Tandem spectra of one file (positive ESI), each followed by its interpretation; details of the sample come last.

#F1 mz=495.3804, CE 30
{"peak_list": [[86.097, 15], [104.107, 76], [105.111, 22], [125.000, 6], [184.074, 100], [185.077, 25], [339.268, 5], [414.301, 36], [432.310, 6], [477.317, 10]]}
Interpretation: Small ions: 104.107 C5H14NO+, 86.097 C5H12N+. No confident formula. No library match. The spectrum may be mixed. It comes off at 5.7 min.

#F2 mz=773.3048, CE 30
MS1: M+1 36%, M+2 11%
{"peak_list": [[297.124, 32, "C17H17N2O3+"], [299.140, 3], [311.140, 33, "C18H19N2O3+"], [313.155, 3], [597.272, 100, "C34H37N4O6+"], [773.304, 7, "C40H45N4O12+ (precursor)"]]}
Interpretation: Ion C40H45N4O12+, likely [M+H]+ of C40H44N4O12; structure open. Class: Tetrapyrroles and derivatives. It comes off at 5.7 min.
Candidates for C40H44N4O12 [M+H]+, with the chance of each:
  C=CC1=C(C)C(C=c2[nH]c(=Cc3[nH]c(C=C4NC(=O)C(C)=C4C=C)c(C)c3CCC(=O)OC3OC(C(=O)O)C(O)C(O)C3O)c(CCC(=O)OC)c2C)=NC1=O (in silico) 0.07
  C=CC1=C(C)C(=Cc2[nH]c(C=c3[nH]c(=CC4=NC(=O)C(C)=C4C=C)c(C)c3CCC(=O)OC)c(CCC(=O)OC3OC(C(=O)O)C(O)C(O)C3O)c2C)NC1=O (in silico) 0.04
  other 0.89

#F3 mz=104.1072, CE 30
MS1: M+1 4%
{"peak_list": [[58.066, 3, "C3H8N+ loss of C2H6O"], [60.081, 25, "C3H10N+ loss of C2H4O"], [62.929, 26], [104.107, 100, "C5H14NO+ (precursor)"]]}
Interpretation: Ion formula C5H14NO+; adduct and structure open. Class: Organonitrogen compounds. May be an in-source fragment. It comes off at 5.7 min.

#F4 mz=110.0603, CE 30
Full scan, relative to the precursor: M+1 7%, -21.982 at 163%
{"peak_list": [[55.055, 1, "C4H7+ loss of C2HNO"], [67.042, 1], [80.050, 1, "C5H6N+ loss of CH2O"], [82.065, 4, "C5H8N+ loss of CO"], [110.060, 100, "C6H8NO+ (precursor)"]]}
Interpretation: Ion C6H8NO+, likely [M+H]+ of C6H7NO; structure open. It comes off at 5.7 min.
Candidates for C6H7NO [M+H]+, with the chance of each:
  Cn1cccc1C=O 0.25
  3-Hydroxy-2-methylpyridine, Cc1ncccc1O 0.10
  6-Methyl-3-hydroxypyridine, Cc1ccc(O)cn1 0.03
  other 0.62

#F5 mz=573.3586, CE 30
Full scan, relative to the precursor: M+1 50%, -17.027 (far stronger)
{"peak_list": [[62.902, 5], [110.060, 26, "C6H8NO+"], [263.319, 5], [267.211, 8, "C20H27+"], [272.763, 5], [377.284, 22], [455.557, 5], [502.299, 100, "C29H44NO4S+ loss of H9NO3"], [520.310, 19, "C29H46NO5S+ loss of 2 H2O + NH3"], [538.319, 16]]}
Interpretation: Ion C29H53N2O7S+, likely [M+NH4]+ of C29H49NO7S; structure open. Class: Steroids and steroid derivatives. It comes off at 5.7 min.
Candidates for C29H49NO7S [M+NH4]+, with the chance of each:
  CC(=CCCC(C)C1CCC2C3C(O)CC4CC(O)CCC4(C)C3CC(O)C12C)C(=O)NCCS(=O)(=O)O (in silico) 0.15
  other 0.85

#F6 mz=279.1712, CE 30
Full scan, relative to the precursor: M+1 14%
{"peak_list": [[86.097, 6, "C5H12N+"], [120.081, 100, "C8H10N+"], [132.102, 5, "C6H14NO2+"], [233.165, 4], [279.171, 11, "C15H23N2O3+ (precursor)"]]}
Interpretation: [M+H]+ of C15H22N2O3; a weak lead is H-Phe-Leu-OH, CC(C)CC(NC(=O)C(N)Cc1ccccc1)C(=O)O or something close to it. It comes off at 5.8 min.

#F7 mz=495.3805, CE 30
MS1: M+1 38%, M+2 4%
{"peak_list": [[76.040, 6, "C2H6NO2+"], [104.107, 20, "C5H14NO+"], [184.074, 25, "C9H12O4+•"], [185.077, 7], [196.849, 6], [215.181, 6, "C16H23+"], [321.258, 7], [339.269, 17], [414.301, 100, "C26H40NO3+ loss of C2H11NO2"], [432.313, 16]]}
Interpretation: Best ion formula, uncertain: C28H51N2O5+. Class: Steroids and steroid derivatives. A better scan would help confirm this. It comes off at 5.8 min.

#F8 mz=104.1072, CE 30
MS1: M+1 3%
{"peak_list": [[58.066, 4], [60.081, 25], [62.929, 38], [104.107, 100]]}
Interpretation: Ion formula C5H14NO+; adduct and structure open. May be an in-source fragment. It comes off at 5.8 min.

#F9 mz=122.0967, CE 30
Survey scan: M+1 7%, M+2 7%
{"peak_list": [[79.054, 1, "C6H7+ loss of C2H5N"], [81.070, 1, "C6H9+ loss of C2H3N"], [122.097, 100, "C8H12N+ (precursor)"]]}
Interpretation: Ion formula C8H12N+; adduct and structure open. A better scan would help confirm this. It comes off at 5.8 min.

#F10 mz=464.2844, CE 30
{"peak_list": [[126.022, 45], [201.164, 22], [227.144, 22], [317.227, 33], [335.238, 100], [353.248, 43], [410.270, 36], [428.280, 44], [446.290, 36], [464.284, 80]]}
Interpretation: Candidate ion formulas, none certain: C26H42NO4S+, score 0.84. Under C26H42NO4S+: fragments: 428.280 C26H38NO4+, 410.270 C26H36NO3+, 353.248 C24H33O2+, 335.238 C24H31O+, 317.227 C24H29+, 227.144 C16H19O+, 201.164 C15H21+, 126.022 C2H8NO3S+. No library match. The spectrum may be mixed. It comes off at 5.8 min.

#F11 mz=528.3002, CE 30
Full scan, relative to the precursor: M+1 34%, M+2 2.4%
{"peak_list": [[70.065, 24, "C4H8N+"], [86.097, 7, "C5H12N+"], [161.133, 10, "C12H17+"], [255.212, 26, "C19H27+"], [302.151, 30], [353.179, 24, "C19H29O4S+"], [412.322, 100], [430.333, 29, "C27H44NO3+ loss of H2O4S"], [510.289, 95, "C27H44NO6S+ loss of H2O"], [528.301, 70, "C27H46NO7S+ (precursor)"]]}
Interpretation: Ion C27H46NO7S+, likely [M+H]+ of C27H45NO7S; structure open. Class: Steroids and steroid derivatives. It comes off at 5.8 min.

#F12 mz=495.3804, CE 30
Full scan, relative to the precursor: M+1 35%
{"peak_list": [[76.039, 7, "C2H6NO2+"], [104.107, 6, "C5H14NO+"], [158.082, 5, "C7H12NO3+"], [184.074, 11, "C9H12O4+•"], [321.261, 8], [339.269, 14], [414.301, 100, "C26H40NO3+ loss of C2H11NO2"], [432.312, 18, "C26H42NO4+ loss of C2H9NO"], [450.321, 6], [495.380, 6, "C28H51N2O5+ (precursor)"]]}
Interpretation: Ion C28H51N2O5+, likely [M+NH4]+ of C28H47NO5; structure open. It comes off at 5.8 min.
Candidates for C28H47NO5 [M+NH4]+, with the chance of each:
  CCOC(=O)CNC(=O)CCC(C)C1CCC2C3CCC4CC(O)CCC4(C)C3CC(O)C12C 0.06
  CCOC(=O)CNC(=O)CCC(C)C1CCC2C3C(O)CC4CC(O)CCC4(C)C3CCC12C 0.06
  CCOC1CCC2(C)C(C1)CC(O)C1C2CCC2(C)C(C(C)CCC(=O)NCC(=O)O)CCC12 (in silico) 0.03
  other 0.85

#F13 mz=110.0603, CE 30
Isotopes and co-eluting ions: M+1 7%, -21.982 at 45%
{"peak_list": [[67.042, 2], [82.065, 4, "C5H8N+ loss of CO"], [110.060, 100, "C6H8NO+ (precursor)"]]}
Interpretation: Ion C6H8NO+, likely [M+H]+ of C6H7NO; structure open. It comes off at 5.8 min.
Candidates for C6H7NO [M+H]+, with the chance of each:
  Cn1cccc1C=O 0.18
  3-Hydroxy-2-methylpyridine, Cc1ncccc1O 0.07
  6-Methyl-3-hydroxypyridine, Cc1ccc(O)cn1 0.05
  other 0.70

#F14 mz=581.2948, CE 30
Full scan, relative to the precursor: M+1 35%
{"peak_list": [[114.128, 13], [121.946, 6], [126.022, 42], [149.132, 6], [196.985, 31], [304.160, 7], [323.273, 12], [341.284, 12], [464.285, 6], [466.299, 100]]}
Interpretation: Ion formula C26H49N2O8S2+; adduct and structure open. It comes off at 5.9 min.

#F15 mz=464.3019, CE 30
{"peak_list": [[126.022, 100], [161.133, 24, "C12H17+"], [175.148, 22, "C13H19+"], [201.164, 44, "C15H21+"], [208.065, 35], [215.180, 37, "C16H23+"], [321.259, 22, "C24H33+"], [335.238, 51, "C24H31O+"], [339.269, 50, "C24H35O+"], [353.249, 33, "C24H33O2+"]]}
Interpretation: Ion formula C26H42NO6+; adduct and structure open. Class: Steroids and steroid derivatives. The spectrum may be mixed. It comes off at 5.9 min.

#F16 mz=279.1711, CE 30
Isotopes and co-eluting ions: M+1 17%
{"peak_list": [[86.097, 5, "C5H12N+"], [120.081, 100, "C8H10N+"], [132.102, 4, "C6H14NO2+"], [149.023, 2], [233.166, 3], [279.171, 10, "C15H23N2O3+ (precursor)"]]}
Interpretation: [M+H]+ of C15H22N2O3; a weak lead is H-Phe-Leu-OH, CC(C)CC(NC(=O)C(N)Cc1ccccc1)C(=O)O or something close to it. It comes off at 5.9 min.

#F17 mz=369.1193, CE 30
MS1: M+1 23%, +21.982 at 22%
{"peak_list": [[145.029, 17, "C9H5O2+"], [177.055, 100, "C10H9O3+"]]}
Interpretation: [M+H]+ of C17H20O9; probably 3-O-Feruloylquinic acid, COc1cc(C=CC(=O)OC2CC(O)(C(=O)O)CC(O)C2O)ccc1O or a near isomer. It comes off at 5.9 min.
Candidates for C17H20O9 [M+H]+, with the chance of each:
  3-O-Feruloylquinic acid, COc1cc(C=CC(=O)OC2CC(O)(C(=O)O)CC(O)C2O)ccc1O 0.21
  other 0.79

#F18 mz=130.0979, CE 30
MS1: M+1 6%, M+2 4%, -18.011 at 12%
{"peak_list": [[70.065, 100, "C4H8N+ loss of CH4N2O"], [71.049, 6, "C4H7O+ loss of CH5N3"], [80.949, 5], [112.087, 28, "C5H10N3+ loss of H2O"], [130.097, 5, "C5H12N3O+ (precursor)"]]}
Interpretation: Ion C5H12N3O+, likely [M+H]+ of C5H11N3O; structure open. It comes off at 5.9 min.
Candidates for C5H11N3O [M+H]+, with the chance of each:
  4-guanidinobutanal, N=C(N)NCCCC=O 0.24
  2-hydroxypyrrolidine-1-carboximidamide, N=C(N)N1CCCC1O 0.15
  other 0.61

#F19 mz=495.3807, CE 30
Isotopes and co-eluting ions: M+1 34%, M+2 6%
{"peak_list": [[76.039, 8, "C2H6NO2+"], [158.081, 6, "C7H12NO3+"], [165.092, 8, "C10H13O2+"], [184.074, 3], [321.259, 10], [339.269, 14], [414.301, 100, "C26H40NO3+ loss of C2H11NO2"], [432.312, 22, "C26H42NO4+ loss of C2H9NO"], [450.322, 3], [495.376, 8, "C28H51N2O5+ (precursor)"]]}
Interpretation: Ion C28H51N2O5+, likely [M+NH4]+ of C28H47NO5; structure open. It comes off at 5.9 min.
Candidates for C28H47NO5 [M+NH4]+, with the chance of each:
  CCOC(=O)CNC(=O)CCC(C)C1CCC2C3CCC4CC(O)CCC4(C)C3CC(O)C12C 0.06
  CCOC(=O)CNC(=O)CCC(C)C1CCC2C3C(O)CC4CC(O)CCC4(C)C3CCC12C 0.06
  CCOC1CCC2(C)C(C1)CC(O)C1C2CCC2(C)C(C(C)CCC(=O)NCC(=O)O)CCC12 (in silico) 0.03
  other 0.85

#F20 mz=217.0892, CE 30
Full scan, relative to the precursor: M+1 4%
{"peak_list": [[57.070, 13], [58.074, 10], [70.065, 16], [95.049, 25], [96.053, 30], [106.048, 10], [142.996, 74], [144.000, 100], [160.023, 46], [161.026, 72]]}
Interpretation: Probably not a sample metabolite as such: magnesium adduct ion, MgC4H16N3O4Na+. It comes off at 6.0 min.

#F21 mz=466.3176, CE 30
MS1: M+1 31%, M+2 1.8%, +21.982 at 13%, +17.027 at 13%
{"peak_list": [[76.039, 49, "C2H6NO2+"], [158.082, 10, "C7H12NO3+"], [159.117, 15, "C12H15+"], [161.133, 16, "C12H17+"], [319.243, 26, "C24H31+"], [337.254, 60, "C24H33O+"], [355.264, 28, "C24H35O2+"], [412.286, 56, "C26H38NO3+ loss of 3 H2O"], [430.296, 100, "C26H40NO4+ loss of 2 H2O"], [448.305, 10]]}
Interpretation: Tentatively glycohyocholic acid, CC(CCC(=O)NCC(=O)O)C1CCC2C3C(O)C(O)C4CC(O)CCC4(C)C3CCC12C (C26H43NO6, [M+H]+). Class: Steroids and steroid derivatives. It comes off at 6.0 min.
Candidates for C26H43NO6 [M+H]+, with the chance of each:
  glycohyocholic acid, CC(CCC(=O)NCC(=O)O)C1CCC2C3C(O)C(O)C4CC(O)CCC4(C)C3CCC12C 0.69
  other 0.31

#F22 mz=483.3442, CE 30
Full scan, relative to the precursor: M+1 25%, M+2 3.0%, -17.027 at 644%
{"peak_list": [[76.040, 30, "C2H6NO2+"], [151.076, 15, "C9H11O2+"], [197.075, 16], [337.253, 31, "C24H33O+"], [355.265, 17, "C24H35O2+"], [412.286, 32, "C26H38NO3+ loss of H9NO3"], [429.283, 17], [430.296, 100, "C26H40NO4+ loss of 2 H2O + NH3"], [448.304, 20], [465.288, 13]]}
Interpretation: Ion C26H47N2O6+, likely [M+NH4]+ of C26H43NO6; structure open. Class: Steroids and steroid derivatives. It comes off at 6.0 min.
Candidates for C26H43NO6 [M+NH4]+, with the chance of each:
  glycohyocholic acid, CC(CCC(=O)NCC(=O)O)C1CCC2C3C(O)C(O)C4CC(O)CCC4(C)C3CCC12C 0.27
  CC(CCC(=O)NCC(=O)O)C1CCC2C3(O)CCC4CC(O)CCC4(C)C3CC(O)C12C 0.03
  CC(CCC(=O)NCC(=O)O)C1CCC2C3CC(O)C4(O)CC(O)CCC4(C)C3CCC12C 0.03
  other 0.67

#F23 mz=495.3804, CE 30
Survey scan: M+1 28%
{"peak_list": [[76.040, 3], [158.082, 3], [184.074, 6], [215.181, 3], [321.259, 9], [339.270, 12], [414.302, 100, "C26H40NO3+ loss of C2H11NO2"], [432.311, 16], [450.323, 3], [495.380, 6, "C28H51N2O5+ (precursor)"]]}
Interpretation: Ion C28H51N2O5+, likely [M+NH4]+ of C28H47NO5; structure open. Class: Steroids and steroid derivatives. It comes off at 6.0 min.
Candidates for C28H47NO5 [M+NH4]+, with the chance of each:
  CCOC(=O)CNC(=O)CCC(C)C1CCC2C3CCC4CC(O)CCC4(C)C3CC(O)C12C 0.06
  CCOC(=O)CNC(=O)CCC(C)C1CCC2C3C(O)CC4CC(O)CCC4(C)C3CCC12C 0.06
  CCOC1CCC2(C)C(C1)CC(O)C1C2CCC2(C)C(C(C)CCC(=O)NCC(=O)O)CCC12 (in silico) 0.03
  other 0.85

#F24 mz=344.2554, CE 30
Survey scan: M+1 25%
{"peak_list": [[72.081, 18, "C4H10N+"], [86.097, 100, "C5H12N+"], [163.039, 4, "C9H7O3+"], [185.165, 35, "C10H21N2O+"], [199.181, 31, "C11H23N2O+"], [213.161, 17, "C11H21N2O2+"], [227.176, 18, "C12H23N2O2+"], [231.171, 11, "C11H23N2O3+"], [245.187, 3]]}
Interpretation: [M+H]+ of C17H33N3O4; a weak lead is Val-Leu-Ile, CCC(C)C(NC(=O)C(CC(C)C)NC(=O)C(N)C(C)C)C(=O)O or something close to it. Class: Polypeptides. It comes off at 6.0 min.

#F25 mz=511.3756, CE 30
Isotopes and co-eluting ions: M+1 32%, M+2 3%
{"peak_list": [[76.039, 33, "C2H6NO2+"], [304.181, 15], [319.244, 16], [337.254, 38], [355.265, 16], [412.286, 68, "C26H38NO3+ loss of C2H13NO3"], [413.324, 22], [430.296, 100, "C26H40NO4+ loss of C2H11NO2"], [448.305, 27], [511.374, 22, "C28H51N2O6+ (precursor)"]]}
Interpretation: Ion C28H51N2O6+, likely [M+NH4]+ of C28H47NO6; structure open. A better scan would help confirm this. It comes off at 6.0 min.
Candidates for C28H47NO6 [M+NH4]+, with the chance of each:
  CCOC(=O)CNC(=O)CCC(C)C1CCC2C3C(O)CC4CC(O)CCC4(C)C3CC(O)C12C 0.29
  other 0.71

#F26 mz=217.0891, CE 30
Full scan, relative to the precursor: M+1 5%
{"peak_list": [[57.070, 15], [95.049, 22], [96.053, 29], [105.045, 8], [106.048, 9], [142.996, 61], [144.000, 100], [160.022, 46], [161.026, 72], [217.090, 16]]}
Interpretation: Probably not a sample metabolite as such: magnesium adduct ion, MgC4H16N3O4Na+. It comes off at 6.0 min.

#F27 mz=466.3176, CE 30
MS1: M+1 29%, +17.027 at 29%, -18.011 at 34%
{"peak_list": [[76.039, 45, "C2H6NO2+"], [147.117, 10, "C11H15+"], [159.118, 12, "C12H15+"], [161.133, 15, "C12H17+"], [199.148, 10, "C15H19+"], [319.243, 24, "C24H31+"], [337.253, 54, "C24H33O+"], [355.264, 23, "C24H35O2+"], [412.285, 58, "C26H38NO3+ loss of 3 H2O"], [430.296, 100, "C26H40NO4+ loss of 2 H2O"]]}
Interpretation: Tentatively glycohyocholic acid, CC(CCC(=O)NCC(=O)O)C1CCC2C3C(O)C(O)C4CC(O)CCC4(C)C3CCC12C (C26H43NO6, [M+H]+). Class: Steroids and steroid derivatives. It comes off at 6.0 min.
Candidates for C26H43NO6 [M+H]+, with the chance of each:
  glycohyocholic acid, CC(CCC(=O)NCC(=O)O)C1CCC2C3C(O)C(O)C4CC(O)CCC4(C)C3CCC12C 0.69
  other 0.31

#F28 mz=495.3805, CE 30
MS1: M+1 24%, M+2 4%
{"peak_list": [[76.040, 6, "C2H6NO2+"], [215.181, 4], [302.072, 8], [321.259, 8], [339.268, 14], [414.238, 3], [414.301, 100, "C26H40NO3+ loss of C2H11NO2"], [432.313, 21, "C26H42NO4+ loss of C2H9NO"], [450.321, 7, "C26H44NO5+ loss of C2H7N"], [495.377, 8, "C28H51N2O5+ (precursor)"]]}
Interpretation: Ion C28H51N2O5+, likely [M+NH4]+ of C28H47NO5; structure open. It comes off at 6.1 min.
Candidates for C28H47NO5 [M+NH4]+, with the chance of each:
  CCOC(=O)CNC(=O)CCC(C)C1CCC2C3CCC4CC(O)CCC4(C)C3CC(O)C12C 0.06
  CCOC(=O)CNC(=O)CCC(C)C1CCC2C3C(O)CC4CC(O)CCC4(C)C3CCC12C 0.06
  CCOC1CCC2(C)C(C1)CC(O)C1C2CCC2(C)C(C(C)CCC(=O)NCC(=O)O)CCC12 (in silico) 0.03
  other 0.85

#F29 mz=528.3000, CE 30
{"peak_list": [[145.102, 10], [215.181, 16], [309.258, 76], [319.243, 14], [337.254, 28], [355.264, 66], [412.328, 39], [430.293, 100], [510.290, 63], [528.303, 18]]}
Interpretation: Neutral losses: H2O to 510.290. Candidate ion formulas, none certain: C27H46NO7S+, score 0.96. Under C27H46NO7S+: main product ions: 510.290 C27H44NO6S+, 355.264 C24H35O2+, 337.254 C24H33O+, 319.243 C24H31+, 309.258 C23H33+, 215.181 C16H23+, 145.102 C11H13+. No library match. The spectrum may be mixed. It comes off at 6.1 min.

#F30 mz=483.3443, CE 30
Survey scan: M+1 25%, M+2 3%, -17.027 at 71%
{"peak_list": [[76.039, 13, "C2H6NO2+"], [158.081, 9, "C7H12NO3+"], [161.133, 5, "C12H17+"], [185.133, 5, "C14H17+"], [199.149, 9, "C15H19+"], [319.243, 15, "C24H31+"], [337.253, 33, "C24H33O+"], [412.286, 100, "C26H38NO3+ loss of H9NO3"], [430.296, 46, "C26H40NO4+ loss of 2 H2O + NH3"], [465.287, 9]]}
Interpretation: Tentatively glycocholic acid, CC(CCC(=O)NCC(=O)O)C1CCC2C3C(O)CC4CC(O)CCC4(C)C3CC(O)C12C (C26H43NO6, [M+NH4]+). It comes off at 6.1 min.
Candidates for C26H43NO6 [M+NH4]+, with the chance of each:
  glycocholic acid, CC(CCC(=O)NCC(=O)O)C1CCC2C3C(O)CC4CC(O)CCC4(C)C3CC(O)C12C 0.68
  glycohyocholic acid, CC(CCC(=O)NCC(=O)O)C1CCC2C3C(O)C(O)C4CC(O)CCC4(C)C3CCC12C 0.05
  other 0.27

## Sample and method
Species: Homo sapiens
Instrument: Thermo Q Exactive Plus Orbitrap
Time: time point 12
Method: HILIC, positive mode
Material: jejunum lumen supernatant
This injection: factor: Time point 12
Data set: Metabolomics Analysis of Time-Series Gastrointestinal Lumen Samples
